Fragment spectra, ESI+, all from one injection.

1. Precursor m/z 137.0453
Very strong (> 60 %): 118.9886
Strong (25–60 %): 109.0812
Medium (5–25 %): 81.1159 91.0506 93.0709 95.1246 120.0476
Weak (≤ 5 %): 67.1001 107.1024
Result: Tentative composition C5H5N4O+. A better scan would help confirm this. Much of the strong signal is not assigned to this ion. RT = 3.9 min

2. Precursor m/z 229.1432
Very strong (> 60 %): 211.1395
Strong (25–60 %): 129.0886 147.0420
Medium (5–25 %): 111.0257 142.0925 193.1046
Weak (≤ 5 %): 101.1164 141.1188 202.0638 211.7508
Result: Tentative composition C12H21O4+. A better scan would help confirm this. Much of the strong signal is not assigned to this ion. RT = 3.9 min

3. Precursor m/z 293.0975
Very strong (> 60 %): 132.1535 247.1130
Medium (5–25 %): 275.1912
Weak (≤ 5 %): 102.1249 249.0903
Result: Reads as metal adduct ion. A better scan would help confirm this. Confidence 0.79. RT = 4.0 min

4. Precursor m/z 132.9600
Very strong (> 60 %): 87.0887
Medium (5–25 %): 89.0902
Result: Reads as inorganic or metal-containing ion. A better scan would help confirm this. Confidence 0.78. RT = 4.0 min

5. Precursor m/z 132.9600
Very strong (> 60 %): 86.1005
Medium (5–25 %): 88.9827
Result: Reads as inorganic or metal-containing ion. A better scan would help confirm this. Confidence 0.78. RT = 4.0 min

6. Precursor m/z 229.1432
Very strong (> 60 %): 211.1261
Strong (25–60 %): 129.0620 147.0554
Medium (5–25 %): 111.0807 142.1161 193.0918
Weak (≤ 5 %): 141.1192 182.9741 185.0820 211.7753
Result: Tentative composition C12H21O4+. A better scan would help confirm this. Much of the strong signal is not assigned to this ion. RT = 4.0 min

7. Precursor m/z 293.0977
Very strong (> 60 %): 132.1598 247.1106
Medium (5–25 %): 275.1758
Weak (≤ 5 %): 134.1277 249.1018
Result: Reads as metal adduct ion. A better scan would help confirm this. Confidence 0.79. RT = 4.0 min

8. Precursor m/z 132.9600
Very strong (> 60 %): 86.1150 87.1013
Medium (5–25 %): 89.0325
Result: Reads as inorganic or metal-containing ion. A better scan would help confirm this. Confidence 0.78. RT = 4.0 min

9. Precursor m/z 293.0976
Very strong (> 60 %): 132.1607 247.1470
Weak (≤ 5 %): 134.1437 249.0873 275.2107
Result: Tentative composition C10H17N2O8+. This ion alone may not settle the call. Much of the strong signal is not assigned to this ion. RT = 4.0 min

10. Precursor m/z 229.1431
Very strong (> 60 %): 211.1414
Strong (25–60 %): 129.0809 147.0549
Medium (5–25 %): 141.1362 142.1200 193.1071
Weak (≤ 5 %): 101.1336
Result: Tentative composition C12H21O4+. A better scan would help confirm this. Much of the strong signal is not assigned to this ion. RT = 4.0 min

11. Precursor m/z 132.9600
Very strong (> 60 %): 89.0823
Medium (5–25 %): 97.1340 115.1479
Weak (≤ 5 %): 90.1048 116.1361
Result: Reads as inorganic or metal-containing ion. A better scan would help confirm this. Confidence 0.78. RT = 4.0 min

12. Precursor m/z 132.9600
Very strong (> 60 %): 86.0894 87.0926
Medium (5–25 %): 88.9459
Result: Reads as inorganic or metal-containing ion. A better scan would help confirm this. Confidence 0.78. RT = 4.0 min

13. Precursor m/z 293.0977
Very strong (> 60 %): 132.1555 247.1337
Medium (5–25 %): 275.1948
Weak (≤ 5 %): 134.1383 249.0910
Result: Tentative composition C10H17N2O8+. This ion alone may not settle the call. Much of the strong signal is not assigned to this ion. RT = 4.0 min

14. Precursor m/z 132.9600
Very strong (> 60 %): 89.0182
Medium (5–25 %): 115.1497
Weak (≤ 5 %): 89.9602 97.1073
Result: Reads as inorganic or metal-containing ion. A better scan would help confirm this. Confidence 0.78. RT = 4.1 min

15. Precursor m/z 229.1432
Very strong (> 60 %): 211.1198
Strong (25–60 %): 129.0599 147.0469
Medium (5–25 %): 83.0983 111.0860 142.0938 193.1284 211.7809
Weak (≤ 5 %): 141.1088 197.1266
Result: Tentative composition C12H21O4+. A better scan would help confirm this. Much of the strong signal is not assigned to this ion. RT = 4.1 min

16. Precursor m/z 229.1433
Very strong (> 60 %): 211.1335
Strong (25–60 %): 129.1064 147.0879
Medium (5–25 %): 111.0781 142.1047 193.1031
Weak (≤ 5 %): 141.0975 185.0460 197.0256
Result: Tentative composition C12H21O4+. A better scan would help confirm this. Much of the strong signal is not assigned to this ion. RT = 4.1 min

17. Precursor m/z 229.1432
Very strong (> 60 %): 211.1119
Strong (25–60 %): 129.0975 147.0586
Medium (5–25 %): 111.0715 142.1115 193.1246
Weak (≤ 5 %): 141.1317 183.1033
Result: Tentative composition C12H21O4+. A better scan would help confirm this. Much of the strong signal is not assigned to this ion. RT = 4.1 min

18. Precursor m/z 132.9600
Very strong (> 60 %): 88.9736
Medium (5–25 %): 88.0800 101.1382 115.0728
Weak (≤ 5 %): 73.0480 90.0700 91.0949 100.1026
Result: Reads as inorganic or metal-containing ion. A better scan would help confirm this. Confidence 0.78. RT = 4.1 min

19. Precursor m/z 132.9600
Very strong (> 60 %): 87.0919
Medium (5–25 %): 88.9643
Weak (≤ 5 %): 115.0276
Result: Reads as inorganic or metal-containing ion. A better scan would help confirm this. Confidence 0.78. RT = 4.1 min

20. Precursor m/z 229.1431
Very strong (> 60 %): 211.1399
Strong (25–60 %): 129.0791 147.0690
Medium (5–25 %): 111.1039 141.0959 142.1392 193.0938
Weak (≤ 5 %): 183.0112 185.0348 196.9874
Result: Tentative composition C12H21O4+. A better scan would help confirm this. Much of the strong signal is not assigned to this ion. RT = 4.1 min

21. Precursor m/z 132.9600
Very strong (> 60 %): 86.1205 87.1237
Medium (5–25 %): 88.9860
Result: Reads as inorganic or metal-containing ion. A better scan would help confirm this. Confidence 0.78. RT = 4.1 min

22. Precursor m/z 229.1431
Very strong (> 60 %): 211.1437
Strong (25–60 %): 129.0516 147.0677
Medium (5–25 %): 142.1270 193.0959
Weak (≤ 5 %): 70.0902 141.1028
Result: Tentative composition C12H21O4+. A better scan would help confirm this. Much of the strong signal is not assigned to this ion. RT = 4.1 min

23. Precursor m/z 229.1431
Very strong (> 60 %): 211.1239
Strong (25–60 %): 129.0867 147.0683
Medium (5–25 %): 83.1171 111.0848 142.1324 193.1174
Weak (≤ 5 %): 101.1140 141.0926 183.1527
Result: Tentative composition C12H21O4+. A better scan would help confirm this. Much of the strong signal is not assigned to this ion. RT = 4.1 min

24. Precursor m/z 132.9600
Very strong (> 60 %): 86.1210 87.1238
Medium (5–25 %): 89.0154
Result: Reads as inorganic or metal-containing ion. A better scan would help confirm this. Confidence 0.78. RT = 4.2 min

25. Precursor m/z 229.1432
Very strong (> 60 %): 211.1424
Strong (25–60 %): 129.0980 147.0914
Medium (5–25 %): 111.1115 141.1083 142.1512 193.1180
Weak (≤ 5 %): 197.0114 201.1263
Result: Tentative composition C12H21O4+. A better scan would help confirm this. Much of the strong signal is not assigned to this ion. RT = 4.2 min

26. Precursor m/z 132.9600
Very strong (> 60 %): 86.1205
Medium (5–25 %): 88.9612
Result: Reads as inorganic or metal-containing ion. A better scan would help confirm this. Confidence 0.78. RT = 4.2 min

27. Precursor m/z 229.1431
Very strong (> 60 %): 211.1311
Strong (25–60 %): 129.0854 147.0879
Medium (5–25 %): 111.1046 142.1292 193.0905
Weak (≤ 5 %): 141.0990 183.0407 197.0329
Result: Tentative composition C12H21O4+. A better scan would help confirm this. Much of the strong signal is not assigned to this ion. RT = 4.2 min

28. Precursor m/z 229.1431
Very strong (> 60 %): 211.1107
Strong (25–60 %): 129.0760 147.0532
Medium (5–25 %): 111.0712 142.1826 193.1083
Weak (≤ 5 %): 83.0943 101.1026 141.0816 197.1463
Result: Composition C12H21O4+; not identified further. A better scan would help confirm this. Much of the strong signal is not assigned to this ion. RT = 4.2 min

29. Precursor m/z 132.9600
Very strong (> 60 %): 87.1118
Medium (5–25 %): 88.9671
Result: Reads as inorganic or metal-containing ion. A better scan would help confirm this. Confidence 0.78. RT = 4.2 min

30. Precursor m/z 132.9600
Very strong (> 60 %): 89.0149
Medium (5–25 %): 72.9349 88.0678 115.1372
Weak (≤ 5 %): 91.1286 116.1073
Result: Reads as inorganic or metal-containing ion. A better scan would help confirm this. Confidence 0.78. RT = 4.2 min

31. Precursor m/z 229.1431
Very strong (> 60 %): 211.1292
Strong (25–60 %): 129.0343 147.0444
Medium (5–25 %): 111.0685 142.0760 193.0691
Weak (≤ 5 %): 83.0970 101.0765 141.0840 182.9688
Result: Composition C12H21O4+; not identified further. A better scan would help confirm this. RT = 4.2 min

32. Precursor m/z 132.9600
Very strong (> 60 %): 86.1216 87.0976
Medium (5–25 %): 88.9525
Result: Reads as inorganic or metal-containing ion. A better scan would help confirm this. Confidence 0.78. RT = 4.2 min

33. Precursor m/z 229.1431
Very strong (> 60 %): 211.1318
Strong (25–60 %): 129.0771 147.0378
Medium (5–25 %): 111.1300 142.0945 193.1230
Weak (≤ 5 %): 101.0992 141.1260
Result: Tentative composition C12H21O4+. A better scan would help confirm this. Confidence 0.88. RT = 4.2 min.
Peaks:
141.1260 = C9H17O+ (loss of C3H4O3)
193.1230 = C12H17O2+ (loss of 2 H2O)
211.1318 = C12H19O3+ (loss of H2O)

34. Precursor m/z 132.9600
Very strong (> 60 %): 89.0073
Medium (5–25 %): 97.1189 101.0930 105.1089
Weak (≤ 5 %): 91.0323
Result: Reads as inorganic or metal-containing ion. A better scan would help confirm this. Confidence 0.78. RT = 4.2 min

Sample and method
Organism or sample type: Homo sapiens
Acquired on: LTQ Orbitrap Velos (Thermo Scientific)
Study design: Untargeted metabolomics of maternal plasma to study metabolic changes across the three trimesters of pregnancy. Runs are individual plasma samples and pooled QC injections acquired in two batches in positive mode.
Sample: material: maternal plasma
Study: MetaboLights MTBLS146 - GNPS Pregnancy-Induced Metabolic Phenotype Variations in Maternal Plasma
